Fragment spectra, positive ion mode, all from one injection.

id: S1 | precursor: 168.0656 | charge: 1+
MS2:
150.0550 999 <C8H8NO2+ (H2O lost)>
94.0652 894 <C6H8N+ (C2H2O3 lost)>
122.0601 462 <C7H8NO+ (CH2O2 lost)>
124.0870 419
67.0544 346 <C5H7+>
110.0713 334
106.0652 204 <C7H8N+ (CH2O3 lost)>
168.0656 172 <C8H10NO3+ precursor>
83.0604 163
128.9535 150
81.0448 136
151.0582 102
53.0390 74 <C4H5+>
93.0448 72
-> Tentatively Pyridoxal, Cc1ncc(CO)c(C=O)c1O or a related isomer (C8H9NO3, [M+H]+). Retention 419 s.
Candidates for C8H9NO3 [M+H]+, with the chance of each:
Pyridoxal, Cc1ncc(CO)c(C=O)c1O 0.25
none of these 0.75

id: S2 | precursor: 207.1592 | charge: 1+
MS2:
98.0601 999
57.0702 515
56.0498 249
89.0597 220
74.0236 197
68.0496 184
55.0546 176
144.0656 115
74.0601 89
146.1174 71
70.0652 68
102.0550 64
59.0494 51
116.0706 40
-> Tentative composition C10H23O4+. Some main peaks are unassigned, so the spectrum may be mixed. Retention 421 s.

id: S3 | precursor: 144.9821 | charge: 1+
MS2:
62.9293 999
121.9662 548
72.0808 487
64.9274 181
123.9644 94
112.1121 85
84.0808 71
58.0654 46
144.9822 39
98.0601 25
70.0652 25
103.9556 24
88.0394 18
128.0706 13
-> Reads as inorganic or metal-containing ion. This scan alone may not settle the call. Retention 423 s.

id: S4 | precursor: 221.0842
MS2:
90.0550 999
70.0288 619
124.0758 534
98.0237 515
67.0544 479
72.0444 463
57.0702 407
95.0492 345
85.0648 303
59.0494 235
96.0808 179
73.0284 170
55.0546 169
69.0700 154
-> Tentative composition C9H17O4S+. This spectrum alone may not be enough to confirm it. Some main peaks are unassigned, so the spectrum may be mixed. Retention 421 s.

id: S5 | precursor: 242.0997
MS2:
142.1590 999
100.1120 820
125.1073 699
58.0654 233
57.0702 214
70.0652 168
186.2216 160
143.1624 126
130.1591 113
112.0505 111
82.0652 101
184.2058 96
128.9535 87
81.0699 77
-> Composition C9H17NNaO5+; not identified further. Another ion of the same compound would help confirm this. Some main peaks are unassigned, so the spectrum may be mixed. Retention 425 s.

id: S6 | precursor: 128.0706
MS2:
82.0651 999 <C5H8N+ (CH2O2 lost)>
62.9819 447
55.0546 272 <C4H7+ (C2H3NO2 lost)>
84.0808 100 <C5H10N+ (CO2 lost)>
128.0706 89 <C6H10NO2+ precursor>
60.0447 64 <C2H6NO+ (C4H4O lost)>
100.0757 62 <C5H10NO+ (CO lost)>
83.0685 57
69.0700 52 <C5H9+ (CHNO2 lost)>
85.0523 48
70.0652 47 <C4H8N+ (C2H2O2 lost)>
61.9742 40
81.0448 40
57.0702 37
-> Likely formula C6H9NO2 ([M+H]+, ion C6H10NO2+). Retention 425 s.
Candidates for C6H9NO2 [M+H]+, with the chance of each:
4-methyl-2,3-dihydro-1H-pyrrole-2-carboxylic acid, CC1=CNC(C(=O)O)C1 0.09
2,3,4,5-tetrahydropyridine-2-carboxylic acid, O=C(O)C1CCCC=N1 0.05
none of these 0.86

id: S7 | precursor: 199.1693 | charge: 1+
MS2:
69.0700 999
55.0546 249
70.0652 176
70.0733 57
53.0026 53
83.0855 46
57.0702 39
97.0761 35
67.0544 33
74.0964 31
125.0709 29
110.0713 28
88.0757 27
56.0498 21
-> By mass alone: 69.0700 C5H9+, 55.0546 C4H7+. Retention 422 s.

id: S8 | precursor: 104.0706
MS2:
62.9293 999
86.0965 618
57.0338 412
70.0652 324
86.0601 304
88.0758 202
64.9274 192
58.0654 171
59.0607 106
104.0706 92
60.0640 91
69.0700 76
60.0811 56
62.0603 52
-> Likely formula C4H9NO2 ([M+H]+, ion C4H10NO2+). Some main peaks are unassigned, so the spectrum may be mixed. Retention 422 s.

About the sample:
Source: Escherichia coli
MS platform: Exactive (Thermo Scientific)
Dataset: MetaboLights MTBLS464 - GNPS Untargeted Metabolomics To Ascertain Antibiotic Modes of Action
Tags: Escherichia coli
Accession: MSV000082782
